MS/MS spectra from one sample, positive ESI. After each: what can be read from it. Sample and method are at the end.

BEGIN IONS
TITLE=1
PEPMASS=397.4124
158.193 42
186.221 999 C12H28N+
187.224 98
214.256 64
397.414 828 C25H53N2O+ precursor
END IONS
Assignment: Ion C25H53N2O+, likely [M+H]+ of C25H52N2O; structure open. A better scan would help confirm this. It comes off at 8.7 min.
Candidates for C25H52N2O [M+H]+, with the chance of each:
- 1,3-didodecylurea, CCCCCCCCCCCCNC(=O)NCCCCCCCCCCCC, p=0.33
- none of these, p=0.67

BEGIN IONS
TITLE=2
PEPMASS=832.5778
146.982 155 C2H5NaO4P+
184.073 999
185.075 72
649.520 155
650.517 68
773.505 89 C43H75NaO8P+ (loss of C3H9N)
832.584 78 C46H84NNaO8P+ precursor
END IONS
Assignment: Best ion formula, uncertain: C46H84NNaO8P+. Likely class: Glycerophospholipids. It comes off at 8.7 min.

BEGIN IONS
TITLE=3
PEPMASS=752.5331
146.983 569
164.993 50
184.032 42
184.073 999
239.238 40 C16H31O+
307.299 47 C21H39O+
361.272 242 C23H37O3+
547.471 71
551.501 123
569.451 96
573.482 126
693.436 66
697.470 76
752.532 53 C41H80KNO6P+ precursor
END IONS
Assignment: Best ion formula, uncertain: C41H80KNO6P+. Another ion of the same compound would help confirm this. It comes off at 8.8 min.

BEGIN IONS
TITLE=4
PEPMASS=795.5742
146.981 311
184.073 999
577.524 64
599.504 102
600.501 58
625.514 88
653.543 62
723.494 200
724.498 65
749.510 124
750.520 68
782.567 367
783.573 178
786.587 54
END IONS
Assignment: Best ion formula, uncertain: C45H81NO8P+. It comes off at 8.9 min.

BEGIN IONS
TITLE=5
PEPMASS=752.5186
146.981 999
184.072 567 C5H15NO4P+
361.275 135 C23H37O3+
547.474 144
548.473 65
551.498 127
569.451 323
570.457 100
571.467 56
573.489 93
693.445 185 C39H66O8P+ (loss of C3H9N)
694.451 77
697.476 114 C39H70O8P+ (loss of C3H5N)
752.515 163 C42H75NO8P+ precursor
END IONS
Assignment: Best ion formula, uncertain: C42H75NO8P+. It comes off at 8.9 min.

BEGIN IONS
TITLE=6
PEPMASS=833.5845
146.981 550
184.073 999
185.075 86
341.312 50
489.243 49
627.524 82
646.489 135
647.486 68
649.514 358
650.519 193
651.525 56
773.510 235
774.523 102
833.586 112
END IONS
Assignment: Tentatively the lipid PC 40:7 (C48H82NO8P, [M+H]+). The selected precursor is its M+1 isotope peak. It comes off at 8.9 min.

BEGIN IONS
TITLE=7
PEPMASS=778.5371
146.982 999
164.993 44 C4H6O5P+
184.073 687 C5H15NO4P+
467.251 61 C25H40O6P+
577.517 457 C37H69O4+
595.467 51
597.483 52
599.499 797 C39H67O4+
600.504 57
723.492 599 C41H72O8P+ (loss of C3H5N)
724.496 53
END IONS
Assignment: Ion formula C44H77NO8P+; adduct and structure open. Likely class: Glycerophospholipids. A better scan would help confirm this. It comes off at 9.0 min.

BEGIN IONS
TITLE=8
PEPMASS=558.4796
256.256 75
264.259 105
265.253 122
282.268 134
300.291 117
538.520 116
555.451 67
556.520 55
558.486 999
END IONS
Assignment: Best ion formula, uncertain: C34H65NNaO3+. Another ion of the same compound would help confirm this. It comes off at 9.1 min.

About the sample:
Source given for the study: animalia
Mass spectrometer: maXis
Preparation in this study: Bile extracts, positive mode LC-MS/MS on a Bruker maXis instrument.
Method: positive mode LC-MS/MS, maXis
Material: bile
Project: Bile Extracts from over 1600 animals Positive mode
Tags: Bile Acids, Animals, Bile Salts
MassIVE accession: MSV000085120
